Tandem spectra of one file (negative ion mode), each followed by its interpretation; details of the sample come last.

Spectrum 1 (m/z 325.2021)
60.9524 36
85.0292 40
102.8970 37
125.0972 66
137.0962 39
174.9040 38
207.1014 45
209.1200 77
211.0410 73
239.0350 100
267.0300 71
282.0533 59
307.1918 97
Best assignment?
Ion formula probably C18H29O5-. Collision energy 27.5.

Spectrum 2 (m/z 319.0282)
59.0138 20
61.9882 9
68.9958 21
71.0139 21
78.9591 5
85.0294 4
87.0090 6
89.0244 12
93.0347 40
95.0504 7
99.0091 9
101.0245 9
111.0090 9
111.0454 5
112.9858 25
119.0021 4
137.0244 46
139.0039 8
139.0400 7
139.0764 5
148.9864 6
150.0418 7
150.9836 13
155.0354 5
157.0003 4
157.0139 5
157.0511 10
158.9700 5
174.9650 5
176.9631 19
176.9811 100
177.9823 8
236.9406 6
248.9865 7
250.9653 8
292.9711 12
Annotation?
Small ions: 139.0400 C7H7O3-, 111.0090 C5H3O3-, 101.0245 C4H5O3-, 99.0091 C4H3O3-, 95.0504 C6H7O-, 93.0347 C6H5O-, 89.0244 C3H5O3-, 87.0090 C3H3O3-, 71.0139 C3H3O2-, 59.0138 C2H3O2-. Commonly read as 93.0347 (phenolate), though other structures fit. Collision energy 27.5.

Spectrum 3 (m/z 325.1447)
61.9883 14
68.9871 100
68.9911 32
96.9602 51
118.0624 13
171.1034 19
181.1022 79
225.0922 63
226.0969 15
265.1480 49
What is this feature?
Ion formula C20H21O4-; adduct and structure open. Collision energy 27.5.

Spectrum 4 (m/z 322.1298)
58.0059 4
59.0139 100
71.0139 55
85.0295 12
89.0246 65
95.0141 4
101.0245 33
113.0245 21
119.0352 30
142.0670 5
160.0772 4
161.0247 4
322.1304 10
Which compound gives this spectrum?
Tentatively OCC1OC(OCCc2c[nH]c3ccccc23)C(O)C(O)C1O or a related isomer (C16H21NO6, [M-H]-). Collision energy 27.5.
Candidates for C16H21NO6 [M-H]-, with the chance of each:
- OCC1OC(OCCc2c[nH]c3ccccc23)C(O)C(O)C1O (0.60)
- not listed (0.40)
Fragment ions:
- 322.1304 = C16H20NO6- (precursor)
- 161.0247 = C9H5O3- (C7H15NO3 lost)
- 160.0772 = C10H10NO- (C6H10O5 lost)
- 142.0670 = C10H8N- (C6H12O6 lost)
- 119.0352 = C4H7O4-
- 113.0245 = C5H5O3-
- 101.0245 = C4H5O3-
- 95.0141 = C5H3O2-
- 89.0246 = C3H5O3-
- 85.0295 = C4H5O2-
- 71.0139 = C3H3O2-
- 59.0139 = C2H3O2-

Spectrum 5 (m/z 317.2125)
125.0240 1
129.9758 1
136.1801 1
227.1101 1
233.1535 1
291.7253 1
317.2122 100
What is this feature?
Ion formula probably C20H29O3-. Collision energy 27.5.

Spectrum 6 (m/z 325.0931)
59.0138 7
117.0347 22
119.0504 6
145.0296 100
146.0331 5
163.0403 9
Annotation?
Tentatively O=C(C=Cc1ccc(O)cc1)OC1C(O)OC(CO)C(O)C1O or a related isomer (C15H18O8, [M-H]-). Class: Cinnamic acids and derivatives. Collision energy 27.5.
Candidates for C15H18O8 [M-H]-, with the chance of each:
- O=C(C=Cc1ccc(O)cc1)OC1C(O)OC(CO)C(O)C1O (0.22)
- O=C(C=Cc1ccc(O)cc1)OC1C(CO)OC(O)C(O)C1O (0.03)
- not listed (0.75)
Fragment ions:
- 163.0403 = C9H7O3- (C6H10O5 lost)
- 145.0296 = C9H5O2- (C6H12O6 lost)
- 119.0504 = C8H7O-
- 117.0347 = C8H5O-
- 59.0138 = C2H3O2-

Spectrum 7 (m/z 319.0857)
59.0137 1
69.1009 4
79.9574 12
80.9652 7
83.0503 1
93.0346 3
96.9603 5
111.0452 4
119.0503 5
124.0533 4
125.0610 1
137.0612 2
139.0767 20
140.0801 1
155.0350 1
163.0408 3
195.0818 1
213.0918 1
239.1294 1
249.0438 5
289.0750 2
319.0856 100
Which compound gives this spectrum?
Ion formula probably C13H19O7S-. Collision energy 27.5.
Fragment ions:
- 319.0856 = C13H19O7S- (precursor)
- 289.0750 = C12H17O6S- (CH2O lost)
- 249.0438 = C9H13O6S- (C4H6O lost)
- 239.1294 = C13H19O4- (SO3 lost)
- 163.0408 = C9H7O3- (C4H12O4S lost)
- 155.0350 = C7H7O4- (C6H12O3S lost)
- 139.0767 = C8H11O2- (C5H8O5S lost)
- 137.0612 = C8H9O2- (C5H10O5S lost)
- 125.0610 = C7H9O2- (C6H10O5S lost)
- 124.0533 = C7H8O2-•
- 119.0503 = C8H7O-
- 111.0452 = C6H7O2-
- 96.9603 = HO4S-
- 93.0346 = C6H5O-
- 83.0503 = C5H7O-
- 80.9652 = HO3S-
- 59.0137 = C2H3O2-

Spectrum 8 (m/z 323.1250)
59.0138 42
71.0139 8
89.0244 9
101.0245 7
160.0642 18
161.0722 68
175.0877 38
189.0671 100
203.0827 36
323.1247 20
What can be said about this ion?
[M-H]- of C15H20N2O6, probably Quinoxalinedione + 2Methyl +, Cc1cc2[nH]c(=O)c(=O)n(CC(O)C(O)C(O)CO)c2cc1C. Class: Diazanaphthalenes. Collision energy 27.5.
Candidates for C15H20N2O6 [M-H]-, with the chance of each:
- Quinoxalinedione + 2Methyl +, Cc1cc2[nH]c(=O)c(=O)n(CC(O)C(O)C(O)CO)c2cc1C (0.83)
- not listed (0.17)
Fragment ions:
- 323.1247 = C15H19N2O6- (precursor)
- 203.0827 = C11H11N2O2- (piece *Cn1c(=O)c(=O)[nH]c2cc(C)c(C)cc21)
- 189.0671 = C10H9N2O2- (piece *n1c(=O)c(=O)[nH]c2cc(C)c(C)cc21)
- 175.0877 = C10H11N2O- (C5H8O5 lost)
- 161.0722 = C9H9N2O- (C6H10O5 lost)
- 160.0642 = C9H8N2O-•
- 101.0245 = C4H5O3-
- 89.0244 = C3H5O3-
- 71.0139 = C3H3O2-
- 59.0138 = C2H3O2-

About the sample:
Species named by the depositors: Schisandra chinensis
MS platform: Q Exactive
Title: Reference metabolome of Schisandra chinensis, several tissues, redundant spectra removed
